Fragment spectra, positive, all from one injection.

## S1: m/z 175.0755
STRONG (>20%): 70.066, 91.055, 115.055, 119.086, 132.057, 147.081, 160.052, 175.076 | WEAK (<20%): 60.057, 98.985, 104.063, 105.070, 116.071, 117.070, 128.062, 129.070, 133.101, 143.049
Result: Mass differences fit CO to 147.081, CH4O to 143.049, CH2O2 to 129.070, C2H4O2 to 115.055. Small ions: 129.070 C10H9+, 119.086 C9H11+, 117.070 C9H9+, 115.055 C9H7+, 105.070 C8H9+, 91.055 C7H7+. Collision energy 27.5.

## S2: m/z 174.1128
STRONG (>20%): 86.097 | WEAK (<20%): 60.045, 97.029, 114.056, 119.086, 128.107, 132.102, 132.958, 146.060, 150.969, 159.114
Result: Tentatively N-acetyl-l-leucine, CC(=O)NC(CC(C)C)C(=O)O or a related isomer (C8H15NO3, [M+H]+). Class: Carboxylic acids and derivatives. Estimated probability 0.62. Collision energy 27.5.
Chance of each structure for C8H15NO3 [M+H]+: N-acetyl-l-leucine, CC(=O)NC(CC(C)C)C(=O)O: 0.62; N-Acetyl-allo-isoleucine, CCC(C)C(NC(C)=O)C(=O)O: 0.06; N-acetyl-d-norleucine, CCCCC(NC(C)=O)C(=O)O: 0.06; none of these: 0.26
Assigned peaks: 132.102: C6H14NO2+ (C2H2O lost); 128.107: C7H14NO+ (CH2O2 lost); 86.097: C5H12N+ (C3H4O3 lost)

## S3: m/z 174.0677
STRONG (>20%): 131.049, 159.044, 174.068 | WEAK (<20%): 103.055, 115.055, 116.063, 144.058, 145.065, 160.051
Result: Ranked ion formulas (unconfirmed): C6H9FN3O2+ (score 0.17, explains 94%). Collision energy 27.5.

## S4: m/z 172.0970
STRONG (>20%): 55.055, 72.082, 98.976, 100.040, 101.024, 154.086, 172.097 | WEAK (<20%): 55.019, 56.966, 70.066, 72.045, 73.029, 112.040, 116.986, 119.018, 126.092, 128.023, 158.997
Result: Ion C8H14NO3+, likely [M+H]+ of C8H13NO3; structure open. Estimated probability 0.84. Collision energy 27.5.
Assigned peaks: 172.097: C8H14NO3+ (precursor); 154.086: C8H12NO2+ (H2O lost); 126.092: C7H12NO+ (CH2O2 lost); 101.024: C4H5O3+ (C4H9N lost); 100.040: C4H6NO2+ (C4H8O lost); 73.029: C3H5O2+ (C5H9NO lost); 72.082: C4H10N+ (C4H4O3 lost); 72.045: C3H6NO+ (C5H8O2 lost); 55.055: C4H7+ (C4H7NO3 lost); 55.019: C3H3O+ (C5H11NO2 lost)

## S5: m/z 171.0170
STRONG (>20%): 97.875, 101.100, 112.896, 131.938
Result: Reads as inorganic or metal-containing ion. Estimated probability 0.65. Collision energy 27.5.

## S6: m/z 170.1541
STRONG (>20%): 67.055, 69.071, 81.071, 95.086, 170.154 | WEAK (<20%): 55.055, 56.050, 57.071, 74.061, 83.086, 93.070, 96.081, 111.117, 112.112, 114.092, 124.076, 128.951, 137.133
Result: Ion C10H20NO+, likely [M+H]+ of C10H19NO; structure open. Estimated probability 0.79. Collision energy 27.5.
Assigned peaks: 170.154: C10H20NO+ (precursor); 114.092: C6H12NO+ (C4H8 lost); 112.112: C7H14N+ (C3H6O lost); 111.117: C8H15+ (C2H5NO lost); 96.081: C6H10N+ (C4H10O lost); 95.086: C7H11+ (C3H9NO lost); 93.070: C7H9+ (C3H11NO lost); 83.086: C6H11+ (C4H9NO lost); 81.071: C6H9+ (C4H11NO lost); 74.061: C3H8NO+ (C7H12 lost); 69.071: C5H9+ (C5H11NO lost); 67.055: C5H7+ (C5H13NO lost); 57.071: C4H9+ (C6H11NO lost); 56.050: C3H6N+ (C7H14O lost); 55.055: C4H7+ (C6H13NO lost)

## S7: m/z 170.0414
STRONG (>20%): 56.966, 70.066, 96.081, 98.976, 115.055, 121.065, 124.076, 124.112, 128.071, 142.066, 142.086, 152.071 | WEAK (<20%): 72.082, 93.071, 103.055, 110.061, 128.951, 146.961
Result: Small ions: 121.065 C8H9O+, 93.071 C7H9+. Collision energy 27.5.

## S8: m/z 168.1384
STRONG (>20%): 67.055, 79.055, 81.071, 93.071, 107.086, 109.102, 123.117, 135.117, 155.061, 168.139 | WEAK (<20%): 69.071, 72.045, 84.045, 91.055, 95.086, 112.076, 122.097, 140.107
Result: Ion C10H18NO+, likely [M+H]+ of C10H17NO; structure open. Estimated probability 0.84. Collision energy 27.5.
Chance of each structure for C10H17NO [M+H]+: (NE)-N-[(2E,4E)-deca-2,4-dienylidene]hydroxylamine, CCCCCC=CC=CC=NO: 0.06; CC1=CCC(CC=NO)C1(C)C: 0.04; none of these: 0.90
Assigned peaks: 168.139: C10H18NO+ (precursor); 140.107: C8H14NO+ (C2H4 lost); 123.117: C9H15+ (CH3NO lost); 122.097: C8H12N+ (C2H6O lost); 112.076: C6H10NO+ (C4H8 lost); 109.102: C8H13+ (C2H5NO lost); 107.086: C8H11+ (C2H7NO lost); 95.086: C7H11+ (C3H7NO lost); 93.071: C7H9+ (C3H9NO lost); 91.055: C7H7+ (C3H11NO lost); 84.045: C4H6NO+ (C6H12 lost); 81.071: C6H9+ (C4H9NO lost); 79.055: C6H7+ (C4H11NO lost); 72.045: C3H6NO+ (C7H12 lost); 69.071: C5H9+ (C5H9NO lost); 67.055: C5H7+ (C5H11NO lost)

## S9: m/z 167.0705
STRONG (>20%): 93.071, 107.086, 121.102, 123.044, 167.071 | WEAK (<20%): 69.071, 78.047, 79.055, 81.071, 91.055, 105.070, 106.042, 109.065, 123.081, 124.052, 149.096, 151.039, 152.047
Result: Ion C9H11O3+, likely [M+H]+ of C9H10O3; structure open. Estimated probability 0.74. Collision energy 27.5.
Chance of each structure: 3,4-Dimethoxybenzaldehyde, COc1ccc(C=O)cc1OC as [M+H]+: 0.09; COc1cc(CO)cc(OC)c1O as [M+H-H2O]+: 0.05; none of these: 0.86
Assigned peaks: 167.071: C9H11O3+ (precursor); 152.047: C8H8O3+•; 151.039: C8H7O3+ (CH4 lost); 124.052: C7H8O2+•; 123.081: C8H11O+ (CO2 lost); 123.044: C7H7O2+ (C2H4O lost); 109.065: C7H9O+ (C2H2O2 lost); 106.042: C7H6O+•; 105.070: C8H9+ (CH2O3 lost); 93.071: C7H9+ (C2H2O3 lost); 91.055: C7H7+ (C2H4O3 lost); 81.071: C6H9+ (C3H2O3 lost); 79.055: C6H7+ (C3H4O3 lost); 78.047: C6H6+•; 69.071: C5H9+ (C4H2O3 lost)

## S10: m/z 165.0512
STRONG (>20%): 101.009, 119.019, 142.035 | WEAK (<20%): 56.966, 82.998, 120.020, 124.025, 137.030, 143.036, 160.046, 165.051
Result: Reads as magnesium adduct ion (MgC6H9N2O2+). Estimated probability 0.94. Collision energy 27.5.

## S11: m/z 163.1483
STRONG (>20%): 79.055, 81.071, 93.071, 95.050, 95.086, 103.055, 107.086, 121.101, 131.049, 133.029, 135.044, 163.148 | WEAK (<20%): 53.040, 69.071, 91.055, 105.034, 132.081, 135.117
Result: Ion formula probably C12H19+. The call may need more than this one scan. Estimated probability 0.72. Collision energy 27.5.
Assigned peaks: 163.148: C12H19+ (precursor); 135.117: C10H15+ (C2H4 lost); 121.101: C9H13+ (C3H6 lost); 107.086: C8H11+ (C4H8 lost); 95.086: C7H11+ (C5H8 lost); 93.071: C7H9+ (C5H10 lost); 91.055: C7H7+ (C5H12 lost); 81.071: C6H9+ (C6H10 lost); 79.055: C6H7+ (C6H12 lost); 69.071: C5H9+ (C7H10 lost); 53.040: C4H5+ (C8H14 lost)

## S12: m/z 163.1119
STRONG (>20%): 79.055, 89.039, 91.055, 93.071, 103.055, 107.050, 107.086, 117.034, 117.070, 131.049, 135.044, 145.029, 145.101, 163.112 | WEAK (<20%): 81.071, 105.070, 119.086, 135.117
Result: Ion formula C11H15O+; adduct and structure open. Estimated probability 1.00. Collision energy 27.5.
Assigned peaks: 163.112: C11H15O+ (precursor); 145.101: C11H13+ (H2O lost); 135.117: C10H15+ (CO lost); 119.086: C9H11+ (C2H4O lost); 117.070: C9H9+ (C2H6O lost); 107.086: C8H11+ (C3H4O lost); 107.050: C7H7O+ (C4H8 lost); 105.070: C8H9+ (C3H6O lost); 103.055: C8H7+ (C3H8O lost); 93.071: C7H9+ (C4H6O lost); 91.055: C7H7+ (C4H8O lost); 89.039: C7H5+ (C4H10O lost); 81.071: C6H9+ (C5H6O lost); 79.055: C6H7+ (C5H8O lost)

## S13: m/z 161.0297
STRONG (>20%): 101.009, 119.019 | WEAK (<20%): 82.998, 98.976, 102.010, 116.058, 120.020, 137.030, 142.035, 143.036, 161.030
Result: Reads as magnesium adduct ion (MgC4H9O5+). Estimated probability 0.83. Collision energy 27.5.

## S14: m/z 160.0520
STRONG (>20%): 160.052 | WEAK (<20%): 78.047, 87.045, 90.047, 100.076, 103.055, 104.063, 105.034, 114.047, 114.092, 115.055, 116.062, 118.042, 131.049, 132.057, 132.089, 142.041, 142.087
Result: Mass differences fit CO to 132.057. Small ions: 115.055 C9H7+. Collision energy 27.5.

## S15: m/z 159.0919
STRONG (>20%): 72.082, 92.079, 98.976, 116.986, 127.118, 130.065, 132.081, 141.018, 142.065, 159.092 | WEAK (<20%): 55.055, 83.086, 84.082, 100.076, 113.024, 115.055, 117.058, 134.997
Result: Ion C10H11N2+, likely [M+H]+ of C10H10N2; structure open. Collision energy 27.5.

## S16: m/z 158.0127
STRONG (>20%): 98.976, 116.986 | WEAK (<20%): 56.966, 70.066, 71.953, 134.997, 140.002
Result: Reads as calcium adduct ion (CaC4H8NO3+). Estimated probability 0.91. Collision energy 27.5.

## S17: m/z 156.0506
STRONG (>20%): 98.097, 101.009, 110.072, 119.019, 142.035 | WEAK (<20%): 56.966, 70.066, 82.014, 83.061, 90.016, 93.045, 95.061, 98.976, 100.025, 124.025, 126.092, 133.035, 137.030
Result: Reads as magnesium adduct ion (MgC5H10NO3+). Estimated probability 0.67. Collision energy 27.5.

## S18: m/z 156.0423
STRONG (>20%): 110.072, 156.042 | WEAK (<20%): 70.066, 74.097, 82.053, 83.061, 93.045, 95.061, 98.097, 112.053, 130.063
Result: Small ions: 93.045 C5H5N2+. Collision energy 27.5.

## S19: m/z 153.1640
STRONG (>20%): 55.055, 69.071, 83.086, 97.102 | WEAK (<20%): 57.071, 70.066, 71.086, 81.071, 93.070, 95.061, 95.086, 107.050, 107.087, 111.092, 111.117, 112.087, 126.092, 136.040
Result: Ion formula probably C11H21+. The call may need more than this one scan. Estimated probability 0.72. Collision energy 27.5.
Chance of each structure for C11H22O [M+H-H2O]+: 2-Undecanone, CCCCCCCCCC(C)=O: 0.30; undec-3-en-6-ol, CCC=CCC(O)CCCCC: 0.05; none of these: 0.65
Assigned peaks: 111.117: C8H15+ (C3H6 lost); 97.102: C7H13+ (C4H8 lost); 95.086: C7H11+ (C4H10 lost); 83.086: C6H11+ (C5H10 lost); 81.071: C6H9+ (C5H12 lost); 71.086: C5H11+ (C6H10 lost); 69.071: C5H9+ (C6H12 lost); 57.071: C4H9+ (C7H12 lost); 55.055: C4H7+ (C7H14 lost)

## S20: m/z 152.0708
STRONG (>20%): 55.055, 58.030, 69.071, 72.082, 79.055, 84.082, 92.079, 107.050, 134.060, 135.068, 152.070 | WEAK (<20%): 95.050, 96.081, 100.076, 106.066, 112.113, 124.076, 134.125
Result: Ion C8H10NO2+, likely [M+H]+ of C8H9NO2; structure open. Estimated probability 0.84. Collision energy 27.5.
Assigned peaks: 152.070: C8H10NO2+ (precursor); 135.068: C8H9NO+•; 134.060: C8H8NO+ (H2O lost); 124.076: C7H10NO+ (CO lost); 107.050: C7H7O+ (CH3NO lost); 106.066: C7H8N+ (CH2O2 lost); 96.081: C6H10N+ (C2O2 lost); 95.050: C6H7O+ (C2H3NO lost); 79.055: C6H7+ (C2H3NO2 lost); 69.071: C5H9+ (C3HNO2 lost); 58.030: C2H4NO+ (C6H6O lost); 55.055: C4H7+ (C4H3NO2 lost)

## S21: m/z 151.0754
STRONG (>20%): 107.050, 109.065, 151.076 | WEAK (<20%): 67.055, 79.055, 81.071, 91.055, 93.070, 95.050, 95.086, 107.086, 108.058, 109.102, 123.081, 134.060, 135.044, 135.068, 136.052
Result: Mass differences fit CO to 123.081, C2H2O to 109.065, CO2 to 107.086, C2H4O2 to 91.055. Small ions: 123.081 C8H11O+, 109.065 C7H9O+, 107.086 C8H11+, 107.050 C7H7O+, 95.086 C7H11+, 95.050 C6H7O+, 93.070 C7H9+, 91.055 C7H7+, 81.071 C6H9+. Collision energy 27.5.

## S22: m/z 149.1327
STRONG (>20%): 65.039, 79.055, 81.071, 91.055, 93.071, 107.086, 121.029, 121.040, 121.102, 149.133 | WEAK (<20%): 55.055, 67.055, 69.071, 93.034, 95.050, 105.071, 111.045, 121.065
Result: Ion formula C11H17+; adduct and structure open. Estimated probability 1.00. Collision energy 27.5.
Assigned peaks: 149.133: C11H17+ (precursor); 121.102: C9H13+ (C2H4 lost); 107.086: C8H11+ (C3H6 lost); 105.071: C8H9+ (C3H8 lost); 93.071: C7H9+ (C4H8 lost); 91.055: C7H7+ (C4H10 lost); 81.071: C6H9+ (C5H8 lost); 79.055: C6H7+ (C5H10 lost); 69.071: C5H9+ (C6H8 lost); 67.055: C5H7+ (C6H10 lost); 65.039: C5H5+ (C6H12 lost); 55.055: C4H7+ (C7H10 lost)

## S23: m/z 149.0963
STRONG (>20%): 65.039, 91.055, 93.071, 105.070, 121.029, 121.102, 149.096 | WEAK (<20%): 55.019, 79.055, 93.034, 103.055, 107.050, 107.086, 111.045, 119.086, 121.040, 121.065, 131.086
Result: Ion formula C10H13O+; adduct and structure open. Estimated probability 1.00. Collision energy 27.5.
Assigned peaks: 149.096: C10H13O+ (precursor); 131.086: C10H11+ (H2O lost); 121.102: C9H13+ (CO lost); 121.065: C8H9O+ (C2H4 lost); 119.086: C9H11+ (CH2O lost); 107.086: C8H11+ (C2H2O lost); 107.050: C7H7O+ (C3H6 lost); 105.070: C8H9+ (C2H4O lost); 103.055: C8H7+ (C2H6O lost); 93.071: C7H9+ (C3H4O lost); 93.034: C6H5O+ (C4H8 lost); 91.055: C7H7+ (C3H6O lost); 79.055: C6H7+ (C4H6O lost); 65.039: C5H5+ (C5H8O lost); 55.019: C3H3O+ (C7H10 lost)

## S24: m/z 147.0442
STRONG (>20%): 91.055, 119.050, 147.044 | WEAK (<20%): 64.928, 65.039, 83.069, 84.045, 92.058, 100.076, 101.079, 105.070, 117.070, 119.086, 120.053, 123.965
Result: Ion formula probably C9H7O2+. The call may need more than this one scan. Estimated probability 0.84. Collision energy 27.5.
Assigned peaks: 147.044: C9H7O2+ (precursor); 119.050: C8H7O+ (CO lost); 91.055: C7H7+ (C2O2 lost); 65.039: C5H5+ (C4H2O2 lost)

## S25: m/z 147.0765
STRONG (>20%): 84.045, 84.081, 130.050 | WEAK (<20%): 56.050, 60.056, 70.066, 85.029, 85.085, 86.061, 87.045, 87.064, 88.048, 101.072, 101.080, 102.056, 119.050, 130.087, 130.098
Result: [M+H]+ of C5H10N2O3, probably Glutamine, NC(=O)CCC(N)C(=O)O. Class: Carboxylic acids and derivatives. Estimated probability 0.88. Collision energy 27.5.
Chance of each structure for C5H10N2O3 [M+H]+: Glutamine, NC(=O)CCC(N)C(=O)O: 0.88; none of these: 0.12
Assigned peaks: 130.050: C5H8NO3+ (NH3 lost); 102.056: C4H8NO2+ (CH3NO lost); 84.045: C4H6NO+ (CH5NO2 lost); 56.050: C3H6N+ (C2H5NO3 lost)

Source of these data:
Organism listed for the study: Zanthoxylum armatum
Mass spectrometer: Q Exactive
Study: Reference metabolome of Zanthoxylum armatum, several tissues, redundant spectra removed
